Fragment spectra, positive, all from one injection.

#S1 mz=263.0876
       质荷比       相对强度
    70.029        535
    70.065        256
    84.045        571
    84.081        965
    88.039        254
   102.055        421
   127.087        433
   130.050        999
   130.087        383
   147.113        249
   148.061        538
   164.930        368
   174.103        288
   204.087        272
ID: Tentatively Asp-Glu, NC(CC(=O)O)C(=O)NC(CCC(=O)O)C(=O)O or a related isomer (C9H14N2O7, [M+H]+). (p = 0.67). RT = 0.3 min.
Peaks: 204.087: C8H14NO5+ loss of CHNO2; 148.061: C5H10NO4+; 147.113: C6H15N2O2+; 130.087: C6H12NO2+; 130.050: C5H8NO3+; 127.087: C6H11N2O+; 102.055: C4H8NO2+; 88.039: C3H6NO2+; 84.081: C5H10N+; 84.045: C4H6NO+; 70.065: C4H8N+; 70.029: C3H4NO+

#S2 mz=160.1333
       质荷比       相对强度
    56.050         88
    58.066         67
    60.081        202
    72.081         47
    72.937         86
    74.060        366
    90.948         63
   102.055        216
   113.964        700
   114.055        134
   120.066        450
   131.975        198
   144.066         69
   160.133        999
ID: Ion formula C8H18NO2+; adduct and structure open. RT = 0.3 min

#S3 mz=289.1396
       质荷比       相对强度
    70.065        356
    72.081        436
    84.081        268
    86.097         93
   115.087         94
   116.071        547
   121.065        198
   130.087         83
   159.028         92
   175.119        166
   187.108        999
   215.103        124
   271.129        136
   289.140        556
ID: Likely formula C12H20N2O6 ([M+H]+, ion C12H21N2O6+). Class: Diazines. A better scan would help confirm this. (p = 0.83). RT = 0.3 min.
Peaks: 289.140: C12H21N2O6+ (precursor); 271.129: C12H19N2O5+ loss of H2O; 215.103: C9H15N2O4+ loss of C3H6O2; 187.108: C8H15N2O3+; 130.087: C6H12NO2+; 121.065: C8H9O+; 116.071: C5H10NO2+; 115.087: C5H11N2O+; 86.097: C5H12N+; 84.081: C5H10N+; 72.081: C4H10N+; 70.065: C4H8N+
Ranked candidates for C12H20N2O6 [M+H]+: 4-[6-(2,3,4-trihydroxybutyl)pyrazin-2-yl]butane-1,2,3-triol, OCC(O)C(O)Cc1cncc(CC(O)C(O)CO)n1, p=0.08; 4-[5-(2,3,4-trihydroxybutyl)pyrazin-2-yl]butane-1,2,3-triol, OCC(O)C(O)Cc1cnc(CC(O)C(O)CO)cn1 (in silico), p=0.06; 1-[5-(3,4-dihydroxybutyl)pyrazin-2-yl]butane-1,2,3,4-tetrol, OCC(O)CCc1cnc(C(O)C(O)C(O)CO)cn1, p=0.04; something else, p=0.82

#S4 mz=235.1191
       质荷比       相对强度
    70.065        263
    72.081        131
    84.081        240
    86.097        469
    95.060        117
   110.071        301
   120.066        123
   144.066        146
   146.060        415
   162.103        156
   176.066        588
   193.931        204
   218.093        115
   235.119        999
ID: Likely formula C11H14N4O2 ([M+H]+, ion C11H15N4O2+). (p = 0.74). RT = 0.3 min.
Peaks: 235.119: C11H15N4O2+ (precursor); 218.093: C11H12N3O2+ loss of NH3; 162.103: C9H12N3+ loss of C2H3NO2; 146.060: C9H8NO+ loss of C2H7N3O; 110.071: C5H8N3+; 95.060: C5H7N2+; 86.097: C5H12N+; 84.081: C5H10N+; 72.081: C4H10N+; 70.065: C4H8N+
Ranked candidates: Cyclo(his-pro), O=C1C(Cc2cnc[nH]2)N=C(O)C2CCCN12 as [M+H]+, p=0.48; Pro-His, O=C(O)C(Cc1cnc[nH]1)NC(=O)C1CCCN1 as [M+H-H2O]+, p=0.20; something else, p=0.32

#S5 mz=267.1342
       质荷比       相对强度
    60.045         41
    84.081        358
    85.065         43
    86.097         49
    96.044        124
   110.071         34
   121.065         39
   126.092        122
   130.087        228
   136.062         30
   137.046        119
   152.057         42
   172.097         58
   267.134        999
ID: Ion formula C13H19N2O4+; adduct and structure open. Class: Carboxylic acids and derivatives. A better scan would help confirm this. (p = 0.93). RT = 0.3 min.
Peaks: 267.134: C13H19N2O4+ (precursor); 172.097: C8H14NO3+ loss of C5H5NO; 130.087: C6H12NO2+; 126.092: C7H12NO+; 121.065: C8H9O+; 96.044: C5H6NO+; 86.097: C5H12N+; 85.065: C5H9O+; 84.081: C5H10N+; 60.045: C2H6NO+
Ranked candidates for C13H18N2O4 [M+H]+: CC(=O)NC(CCCCn1ccc(=O)cc1)C(=O)O (in silico), p=0.10; CC(=O)NC(CCCC[n+]1cccc(O)c1)C(=O)[O-] (in silico), p=0.03; something else, p=0.87

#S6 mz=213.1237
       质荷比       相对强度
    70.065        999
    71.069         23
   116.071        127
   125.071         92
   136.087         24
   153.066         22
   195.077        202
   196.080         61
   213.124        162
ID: [M+H]+ of C10H16N2O3; probably Pro-Pro, O=C(O)C1CCCN1C(=O)C1CCCN1 or a near isomer. Class: Carboxylic acids and derivatives. (p = 0.71). RT = 0.4 min.
Peaks: 213.124: C10H17N2O3+ (precursor); 125.071: C6H9N2O+ loss of C4H8O2; 116.071: C5H10NO2+ loss of C5H7NO; 70.065: C4H8N+
Ranked candidates for C10H16N2O3 [M+H]+: Pro-Pro, O=C(O)C1CCCN1C(=O)C1CCCN1, p=0.71; something else, p=0.29

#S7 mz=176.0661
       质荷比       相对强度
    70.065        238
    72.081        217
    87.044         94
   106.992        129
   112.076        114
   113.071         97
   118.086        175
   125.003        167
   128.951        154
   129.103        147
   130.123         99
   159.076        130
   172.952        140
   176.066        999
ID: Tentative composition C5H10N3O4+. The call may need more than this one scan. RT = 0.4 min

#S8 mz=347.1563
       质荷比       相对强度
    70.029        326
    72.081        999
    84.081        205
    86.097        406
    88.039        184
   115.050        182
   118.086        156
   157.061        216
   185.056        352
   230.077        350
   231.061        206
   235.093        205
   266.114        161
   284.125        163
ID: Likely formula C13H22N4O7 ([M+H]+, ion C13H23N4O7+). (p = 0.89). RT = 0.4 min.
Peaks: 284.125: C12H18N3O5+ loss of CH5NO2; 266.114: C12H16N3O4+ loss of CH7NO3; 235.093: C8H15N2O6+; 231.061: C8H11N2O6+; 230.077: C8H12N3O5+; 185.056: C7H9N2O4+; 157.061: C6H9N2O3+; 118.086: C5H12NO2+; 115.050: C4H7N2O2+; 88.039: C3H6NO2+; 86.097: C5H12N+; 84.081: C5H10N+; 72.081: C4H10N+; 70.029: C3H4NO+
Ranked candidates for C13H22N4O7 [M+H]+: Asp-Asn-Val, CC(C)C(NC(=O)C(CC(N)=O)NC(=O)C(N)CC(=O)O)C(=O)O, p=0.07; Asn-Asp-Val, CC(C)C(NC(=O)C(CC(=O)O)NC(=O)C(N)CC(N)=O)C(=O)O, p=0.06; something else, p=0.87

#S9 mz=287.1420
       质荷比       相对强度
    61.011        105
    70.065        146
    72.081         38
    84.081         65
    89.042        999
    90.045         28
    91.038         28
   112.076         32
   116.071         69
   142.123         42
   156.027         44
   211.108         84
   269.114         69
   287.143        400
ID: Tentative composition C13H23N2O3S+. (p = 0.66). RT = 0.4 min.
Peaks: 287.143: C13H23N2O3S+ (precursor); 211.108: C10H15N2O3+ loss of C3H8S; 142.123: C8H16NO+; 116.071: C5H10NO2+; 89.042: C4H9S+; 84.081: C5H10N+; 70.065: C4H8N+; 61.011: C2H5S+

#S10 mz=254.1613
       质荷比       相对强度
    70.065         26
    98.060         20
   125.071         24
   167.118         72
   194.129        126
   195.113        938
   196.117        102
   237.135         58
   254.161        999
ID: Tentatively Verpacamide A, NC(N)=NCCCC1NC(=O)C2CCCN2C1=O or a related isomer (C11H19N5O2, [M+H]+). Class: Carboxylic acids and derivatives. (p = 0.60). RT = 0.4 min.
Peaks: 254.161: C11H20N5O2+ (precursor); 237.135: C11H17N4O2+ loss of NH3; 195.113: C10H15N2O2+ loss of CH5N3; 194.129: C10H16N3O+ loss of CH4N2O; 167.118: C9H15N2O+ loss of C2H5N3O
Ranked candidates for C11H19N5O2 [M+H]+: Verpacamide A, NC(N)=NCCCC1NC(=O)C2CCCN2C1=O, p=0.60; something else, p=0.40

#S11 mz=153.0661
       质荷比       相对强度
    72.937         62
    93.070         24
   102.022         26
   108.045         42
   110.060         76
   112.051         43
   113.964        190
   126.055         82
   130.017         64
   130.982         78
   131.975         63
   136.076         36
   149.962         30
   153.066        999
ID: Ion formula C7H9N2O2+; adduct and structure open. Possibly formed in the source. RT = 0.4 min

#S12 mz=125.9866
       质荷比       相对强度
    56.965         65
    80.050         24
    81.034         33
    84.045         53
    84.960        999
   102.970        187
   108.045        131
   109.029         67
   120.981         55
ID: Likely calcium adduct ion: CaC3H4NO2+. (p = 0.65). RT = 0.4 min

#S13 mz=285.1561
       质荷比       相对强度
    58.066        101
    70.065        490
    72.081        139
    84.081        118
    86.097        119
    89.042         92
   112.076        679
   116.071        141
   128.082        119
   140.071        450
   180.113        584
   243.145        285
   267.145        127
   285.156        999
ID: Likely formula C12H20N4O4 ([M+H]+, ion C12H21N4O4+). Class: Carboxylic acids and derivatives. (p = 0.83). RT = 0.4 min.
Peaks: 285.156: C12H21N4O4+ (precursor); 267.145: C12H19N4O3+ loss of H2O; 243.145: C10H19N4O3+ loss of C2H2O; 180.113: C9H14N3O+; 140.071: C7H10NO2+; 128.082: C5H10N3O+; 116.071: C5H10NO2+; 112.076: C6H10NO+; 86.097: C5H12N+; 84.081: C5H10N+; 72.081: C4H10N+; 70.065: C4H8N+; 58.066: C3H8N+

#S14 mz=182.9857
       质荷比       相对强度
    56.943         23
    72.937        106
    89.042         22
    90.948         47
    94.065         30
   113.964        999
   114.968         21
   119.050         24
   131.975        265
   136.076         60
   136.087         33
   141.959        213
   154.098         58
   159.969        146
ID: Reads as inorganic or metal-containing ion. (p = 0.80). RT = 0.4 min

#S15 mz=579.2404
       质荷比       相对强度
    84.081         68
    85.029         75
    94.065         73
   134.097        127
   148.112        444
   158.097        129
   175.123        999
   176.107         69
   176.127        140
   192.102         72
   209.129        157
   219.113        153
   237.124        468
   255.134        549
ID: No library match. No formula scored well. Precursor loses C12H20O10 to 255.134. Fragments with one fitting formula: 158.097 C11H12N+, 148.112 C10H14N+, 134.097 C9H12N+, 94.065 C6H8N+, 85.029 C4H5O2+, 84.081 C5H10N+. RT = 0.5 min

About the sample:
Organism: Mus musculus
MS platform: Q Exactive
Study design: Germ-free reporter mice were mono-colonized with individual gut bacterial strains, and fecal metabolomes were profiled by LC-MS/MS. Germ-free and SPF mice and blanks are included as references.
Material: feces
Treatment: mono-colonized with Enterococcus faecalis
Title: Mono-Colonized GF Reporter Mice
